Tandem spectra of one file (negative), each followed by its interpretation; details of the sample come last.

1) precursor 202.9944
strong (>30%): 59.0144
Ranked ion formulas (unconfirmed): C6H7N2O2S2- (56% of fragment height). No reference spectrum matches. The spectrum may be mixed. Retention 218 s. Collision energy 30.

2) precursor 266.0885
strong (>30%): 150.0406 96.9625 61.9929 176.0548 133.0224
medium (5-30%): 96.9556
Composition C10H12N5O4-; not identified further. A better scan would help confirm this. Much of the strong signal is not assigned to this ion. The spectrum may be mixed. Retention 219 s. Collision energy 30.

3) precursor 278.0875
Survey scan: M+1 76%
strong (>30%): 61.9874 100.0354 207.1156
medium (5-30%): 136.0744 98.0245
Mass differences fit C6H12O6 to 98.0245. Low-mass fragments fit 98.0245 C4H4NO2-. No confident formula. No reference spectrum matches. Retention 219 s. Collision energy 30.

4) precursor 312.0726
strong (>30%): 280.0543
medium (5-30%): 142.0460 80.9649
Best ion formula, uncertain: C10H18NO8S-. A better scan would help confirm this. Much of the strong signal is not assigned to this ion. Retention 219 s. Collision energy 30.

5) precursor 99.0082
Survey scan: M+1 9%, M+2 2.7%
strong (>30%): 41.0033 [C2HO- (loss of C2H2O2)] 71.0148 [C3H3O2- (loss of CO)] 59.0168 43.0210
medium (5-30%): 40.0199
C4H3O3-; most likely C4H4O3 as [M-H]-. No structure assigned. Confidence 0.88. Retention 219 s. Collision energy 30.

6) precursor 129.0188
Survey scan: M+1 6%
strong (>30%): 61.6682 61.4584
Best ion formula, uncertain: C5H5O4-. This ion alone may not settle the call. Much of the strong signal is not assigned to this ion. Retention 220 s. Collision energy 30.

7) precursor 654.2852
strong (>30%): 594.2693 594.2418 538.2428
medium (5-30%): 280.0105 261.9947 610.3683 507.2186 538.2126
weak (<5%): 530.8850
Ranked ion formulas (unconfirmed): C28H49NO14P- (87% of fragment height). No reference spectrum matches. Retention 220 s. Collision energy 30.

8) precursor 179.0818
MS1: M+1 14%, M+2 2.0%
strong (>30%): 108.0454 [C6H6NO- (loss of C3H5NO)] 150.0583 162.0597 59.0144 [C2H3O2- (loss of C7H8N2)] 134.0617 [C8H8NO- (loss of CH3NO)] 147.0327 [C8H5NO2-•]
medium (5-30%): 107.0367 [C6H5NO-•] 160.0456 90.9684 41.0042 [C2HO- (loss of C7H10N2O)]
C9H11N2O2-; most likely C9H12N2O2 as [M-H]-. No structure assigned. Confidence 0.88. Retention 221 s. Collision energy 30.
Possible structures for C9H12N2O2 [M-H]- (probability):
- 5-Hydroxykynurenamine, NCCC(=O)c1cc(O)ccc1N (24%)
- 3-Hydroxykynurenamine, NCCC(=O)c1cccc(O)c1N (11%)
- something else (65%)

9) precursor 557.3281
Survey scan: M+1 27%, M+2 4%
strong (>30%): 557.3267 [C25H45N6O8- precursor] 527.3160 [C24H43N6O7- (loss of CH2O)]
medium (5-30%): 539.3165 [C25H43N6O7- (loss of H2O)]
weak (<5%): 243.1409 527.3511
C25H45N6O8-; most likely C25H46N6O8 as [M-H]-. No structure assigned. Confidence 0.79. Retention 221 s. Collision energy 30.

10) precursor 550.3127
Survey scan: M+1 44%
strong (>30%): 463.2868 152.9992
Composition C26H49NO9P-; not identified further. A better scan would help confirm this. Retention 223 s. Collision energy 30.

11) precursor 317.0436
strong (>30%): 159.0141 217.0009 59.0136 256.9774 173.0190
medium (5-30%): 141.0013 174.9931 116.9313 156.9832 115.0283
Low-mass fragments fit 59.0136 C2H3O2-. No confident formula. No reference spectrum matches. The spectrum may be mixed. Retention 226 s. Collision energy 30.

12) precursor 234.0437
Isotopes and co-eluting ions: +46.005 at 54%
strong (>30%): 96.0444 [C5H6NO- (loss of C3H6O4S)] 61.9876 94.0273
medium (5-30%): 59.0108 88.0082 79.9532
Composition C8H12NO5S-; not identified further. A better scan would help confirm this. Confidence 0.94. Retention 226 s. Collision energy 30.

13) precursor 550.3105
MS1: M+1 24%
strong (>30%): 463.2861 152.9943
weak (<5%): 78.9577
Composition C26H49NO9P-; not identified further. Retention 227 s. Collision energy 30.

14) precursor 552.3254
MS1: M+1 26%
strong (>30%): 465.2984 [C23H46O7P- (loss of C3H5NO2)] 152.9950 [C3H6O5P-]
medium (5-30%): 552.3327 [C26H51NO9P- precursor]
Best ion formula, uncertain: C26H51NO9P-. Confidence 0.56. Retention 227 s. Collision energy 30.

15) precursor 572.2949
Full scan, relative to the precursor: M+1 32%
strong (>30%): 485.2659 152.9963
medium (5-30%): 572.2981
Tentatively the lipid LPS 20:1 (C26H50NO9P, [M+Na-2H]-). This ion alone may not settle the call. Confidence 0.82. Retention 227 s. Collision energy 30.

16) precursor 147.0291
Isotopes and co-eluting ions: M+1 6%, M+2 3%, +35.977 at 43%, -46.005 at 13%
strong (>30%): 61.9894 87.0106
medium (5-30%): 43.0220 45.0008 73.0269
Best ion formula, uncertain: C5H7O5-. A better scan would help confirm this. Much of the strong signal is not assigned to this ion. Retention 228 s. Collision energy 30.

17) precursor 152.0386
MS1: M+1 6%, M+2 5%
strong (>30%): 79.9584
Best ion formula, uncertain: C5H4N5O-. What was isolated is the M+2 isotope of that ion. Retention 228 s. Collision energy 30.

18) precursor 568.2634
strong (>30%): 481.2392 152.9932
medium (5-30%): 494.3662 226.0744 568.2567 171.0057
Composition C28H43NO9P-; not identified further. A better scan would help confirm this. Retention 228 s. Collision energy 30.

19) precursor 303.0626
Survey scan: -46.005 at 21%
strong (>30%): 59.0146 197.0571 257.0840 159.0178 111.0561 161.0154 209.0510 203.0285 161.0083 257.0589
Mass differences fit CH2O2 to 257.0589. Low-mass fragments fit 59.0146 C2H3O2-. No confident formula. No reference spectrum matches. Retention 229 s. Collision energy 30.

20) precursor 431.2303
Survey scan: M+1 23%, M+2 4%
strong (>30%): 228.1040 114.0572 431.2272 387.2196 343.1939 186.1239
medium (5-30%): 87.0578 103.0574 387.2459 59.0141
Composition C22H31N4O5-; not identified further. A better scan would help confirm this. Retention 230 s. Collision energy 30.

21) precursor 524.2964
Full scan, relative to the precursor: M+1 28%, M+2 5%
strong (>30%): 437.2652 [C21H42O7P- (loss of C3H5NO2)] 152.9951 [C3H6O5P-]
medium (5-30%): 524.2939 [C24H47NO9P- precursor]
Tentatively the lipid LPS 18:0 (C24H48NO9P, [M-H]-). Confidence 0.55. Retention 230 s. Collision energy 30.

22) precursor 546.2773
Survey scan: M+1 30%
strong (>30%): 437.2693 [C21H42O7P- (loss of C3H4NNaO2)] 546.2825 [C24H46NNaO9P- precursor] 152.9945 459.2470
medium (5-30%): 490.2406 437.2911
Tentatively the lipid LPS 18:0 (C24H48NO9P, [M+Na-2H]-). This ion alone may not settle the call. Confidence 0.65. Retention 230 s. Collision energy 30.

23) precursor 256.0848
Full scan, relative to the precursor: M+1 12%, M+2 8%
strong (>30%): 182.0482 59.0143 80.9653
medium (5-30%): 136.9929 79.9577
Ranked ion formulas (unconfirmed): C8H18NO6S- (89% of fragment height). Top candidate: [M-H]- of C8H19NO6S. Under C8H18NO6S-: fragments: 182.0482 C5H12NO4S-, 80.9653 HO3S-, 59.0143 C2H3O2-. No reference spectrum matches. Retention 231 s. Collision energy 30.

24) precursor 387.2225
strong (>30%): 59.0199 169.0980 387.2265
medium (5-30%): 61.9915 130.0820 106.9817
Best ion formula, uncertain: C17H31N4O6-. A better scan would help confirm this. Retention 231 s. Collision energy 30.

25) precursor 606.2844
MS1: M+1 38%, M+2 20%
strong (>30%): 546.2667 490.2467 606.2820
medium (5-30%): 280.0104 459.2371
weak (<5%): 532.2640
Best ion formula, uncertain: C28H47NO11P-. What was isolated is the M+2 isotope of that ion. Retention 231 s. Collision energy 30.

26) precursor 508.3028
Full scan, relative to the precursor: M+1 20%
strong (>30%): 421.2717 [C21H42O6P- (loss of C3H5NO2)]
medium (5-30%): 381.9674
Tentatively the lipid LPS O-18:1 (C24H48NO8P, [M-H]-). Confidence 0.52. Retention 231 s. Collision energy 30.

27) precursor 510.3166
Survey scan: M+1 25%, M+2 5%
strong (>30%): 423.2870 [C21H44O6P- (loss of C3H5NO2)]
weak (<5%): 510.3157 [C24H49NO8P- precursor] 78.9591 [O3P-]
Likely the lipid LPS O-18:0 (C24H50NO8P, [M-H]-). Confidence 0.72. Retention 232 s. Collision energy 30.

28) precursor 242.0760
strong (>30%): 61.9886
Best ion formula, uncertain: C9H12N3O5-. A better scan would help confirm this. Confidence 0.70. The spectrum may be mixed. Retention 233 s. Collision energy 30.

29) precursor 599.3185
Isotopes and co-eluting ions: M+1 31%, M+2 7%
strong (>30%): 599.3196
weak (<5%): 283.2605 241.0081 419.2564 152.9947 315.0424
Composition C27H52O12P-; not identified further. Retention 233 s. Collision energy 30.

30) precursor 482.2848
strong (>30%): 395.2561 [C19H40O6P- (loss of C3H5NO2)]
medium (5-30%): 395.2931 [C20H44O5P- (loss of C2HNO3)] 78.9597 [O3P-]
Tentatively the lipid LPS O-16:0 (C22H46NO8P, [M-H]-). A better scan would help confirm this. Confidence 0.66. Retention 235 s. Collision energy 30.

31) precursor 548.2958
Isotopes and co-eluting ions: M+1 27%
strong (>30%): 171.0057 [C3H8O6P-]
medium (5-30%): 548.3025 [C26H47NO9P- precursor] 78.9596 [O3P-]
Tentatively the lipid LPS 20:2 (C26H48NO9P, [M-H]-). Confidence 0.67. Retention 235 s. Collision energy 30.

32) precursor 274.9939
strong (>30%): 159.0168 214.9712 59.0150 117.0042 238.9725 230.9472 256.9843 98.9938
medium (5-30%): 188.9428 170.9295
Mass differences fit H2O to 256.9843, 2 H2O to 238.9725. Low-mass fragments fit 59.0150 C2H3O2-. No confident formula. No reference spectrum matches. Retention 237 s. Collision energy 30.

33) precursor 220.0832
strong (>30%): 59.0144 [C2H3O2- (loss of C6H11NO4)] 149.0603 61.9891 205.1182
medium (5-30%): 120.0439 175.9372 175.0245 [C6H7O6- (loss of C2H7N)] 160.0372 159.9884
Composition C8H14NO6-; not identified further. A better scan would help confirm this. Confidence 0.93. The spectrum may be mixed. Retention 238 s. Collision energy 30.

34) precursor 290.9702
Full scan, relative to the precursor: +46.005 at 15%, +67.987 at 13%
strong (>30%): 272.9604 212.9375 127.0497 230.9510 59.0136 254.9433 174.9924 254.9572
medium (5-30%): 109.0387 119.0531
Reads as inorganic or metal-containing ion. A better scan would help confirm this. Confidence 0.78. Retention 240 s. Collision energy 30.

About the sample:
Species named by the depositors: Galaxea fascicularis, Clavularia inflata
Acquired on: ABI Sciex 6600 TripleTOF
Sample: treatment: control (27 °C); material: whole coral holobiont; method: HILIC, negative mode; time: 72 h
Dataset: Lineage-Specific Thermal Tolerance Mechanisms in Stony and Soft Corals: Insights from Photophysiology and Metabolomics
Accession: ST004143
